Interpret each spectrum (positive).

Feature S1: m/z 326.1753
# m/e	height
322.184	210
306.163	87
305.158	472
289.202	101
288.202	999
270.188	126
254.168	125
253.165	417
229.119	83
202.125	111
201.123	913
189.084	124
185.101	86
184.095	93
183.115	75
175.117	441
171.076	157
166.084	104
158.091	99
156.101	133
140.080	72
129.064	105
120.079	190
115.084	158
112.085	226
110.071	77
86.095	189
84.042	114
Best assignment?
By mass alone: 86.095 C5H12N+. Elutes at 205 s.

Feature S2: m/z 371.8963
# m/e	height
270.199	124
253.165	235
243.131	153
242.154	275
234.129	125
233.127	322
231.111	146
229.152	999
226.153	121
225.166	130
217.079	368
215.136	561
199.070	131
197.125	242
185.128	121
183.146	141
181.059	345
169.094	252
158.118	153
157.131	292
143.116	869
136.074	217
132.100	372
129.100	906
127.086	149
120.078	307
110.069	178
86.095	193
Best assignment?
By mass alone: 127.086 C6H11N2O+, 86.095 C5H12N+. Elutes at 206 s.

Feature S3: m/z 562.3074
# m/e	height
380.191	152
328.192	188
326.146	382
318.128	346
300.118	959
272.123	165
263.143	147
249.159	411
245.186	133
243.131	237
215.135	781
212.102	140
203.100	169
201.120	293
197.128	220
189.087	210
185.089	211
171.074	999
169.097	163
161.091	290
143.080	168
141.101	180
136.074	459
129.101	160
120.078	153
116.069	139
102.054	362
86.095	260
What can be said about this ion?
Best ion formula, uncertain: C24H44N5O10+. (p = 0.72). Elutes at 207 s.
Peak assignments: 86.095: C5H12N+ | 102.054: C4H8NO2+ | 116.069: C5H10NO2+ | 129.101: C6H13N2O+ | 136.074: C8H10NO+ | 141.101: C7H13N2O+ | 143.080: C6H11N2O2+ | 161.091: C6H13N2O3+ | 169.097: C8H13N2O2+ | 171.074: C5H9N5O2+• | 185.089: C6H11N5O2+• | 189.087: C10H11N3O+• | 197.128: C10H17N2O2+ | 212.102: C9H14N3O3+ | 243.131: C11H19N2O4+ | 245.186: C15H23N3+• | 249.159: C14H21N2O2+ | 272.123: C11H18N3O5+ | 318.128: C12H20N3O7+ | 326.146: C15H22N2O6+•

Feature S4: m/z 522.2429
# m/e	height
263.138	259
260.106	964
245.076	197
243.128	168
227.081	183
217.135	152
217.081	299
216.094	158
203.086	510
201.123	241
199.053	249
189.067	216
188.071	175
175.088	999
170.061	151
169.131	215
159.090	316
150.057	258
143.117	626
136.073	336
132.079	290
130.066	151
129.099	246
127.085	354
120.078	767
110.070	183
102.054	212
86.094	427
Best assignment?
Best ion formula, uncertain: C21H40N5O6S2+. (p = 0.69). Elutes at 209 s.
Peak assignments: 102.054: C4H8NO2+ | 110.070: C5H8N3+ | 132.079: C9H10N+ | 136.073: C6H8N4+• | 143.117: C7H15N2O+ | 150.057: C5H12NO2S+ | 159.090: C10H11N2+ | 169.131: C9H17N2O+ | 170.061: C6H10N4S+• | 175.088: C7H15N2OS+ | 201.123: C9H17N2O3+ | 216.094: C14H16S+• | 217.135: C10H21N2OS+ | 227.081: C13H11N2O2+ | 243.128: C6H19N4O6+ | 263.138: C14H19N2O3+

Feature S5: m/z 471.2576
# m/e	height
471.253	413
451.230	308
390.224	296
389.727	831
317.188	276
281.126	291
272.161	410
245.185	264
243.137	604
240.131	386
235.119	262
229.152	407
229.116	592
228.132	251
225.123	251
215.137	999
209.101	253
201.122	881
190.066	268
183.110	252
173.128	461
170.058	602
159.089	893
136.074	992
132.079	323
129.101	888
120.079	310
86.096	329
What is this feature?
By mass alone: 86.096 C5H12N+. Elutes at 209 s.

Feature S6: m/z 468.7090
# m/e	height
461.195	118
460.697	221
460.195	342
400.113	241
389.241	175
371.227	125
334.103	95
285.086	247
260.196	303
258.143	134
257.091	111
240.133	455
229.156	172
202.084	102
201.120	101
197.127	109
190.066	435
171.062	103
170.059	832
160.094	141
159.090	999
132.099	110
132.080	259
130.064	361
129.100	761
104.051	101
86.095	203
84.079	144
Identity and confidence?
By mass alone: 159.090 C10H11N2+, 132.080 C9H10N+, 130.064 C9H8N+, 86.095 C5H12N+, 84.079 C5H10N+. Elutes at 211 s.

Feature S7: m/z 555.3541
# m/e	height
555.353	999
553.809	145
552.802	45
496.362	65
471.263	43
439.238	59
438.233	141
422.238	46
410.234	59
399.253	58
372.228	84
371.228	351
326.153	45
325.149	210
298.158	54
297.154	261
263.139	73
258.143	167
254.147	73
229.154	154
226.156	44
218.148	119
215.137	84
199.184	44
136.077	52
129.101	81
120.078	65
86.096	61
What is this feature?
By mass alone: 86.096 C5H12N+. Elutes at 211 s.

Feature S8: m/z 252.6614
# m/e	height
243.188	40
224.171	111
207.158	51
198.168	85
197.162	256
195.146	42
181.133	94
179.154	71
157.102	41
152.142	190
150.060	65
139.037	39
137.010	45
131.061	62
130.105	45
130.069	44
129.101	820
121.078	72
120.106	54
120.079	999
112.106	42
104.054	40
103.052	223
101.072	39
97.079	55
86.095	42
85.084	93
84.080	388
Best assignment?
Not annotated. Elutes at 211 s.

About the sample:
Sample origin: Homo sapiens
Instrument: maXis
Extract: ethyl acetate and methanol
Material: sputum
Clinical group: cystic fibrosis
Method: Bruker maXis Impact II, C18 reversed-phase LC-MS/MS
Data set: Longitudinal CF Sputum Samples
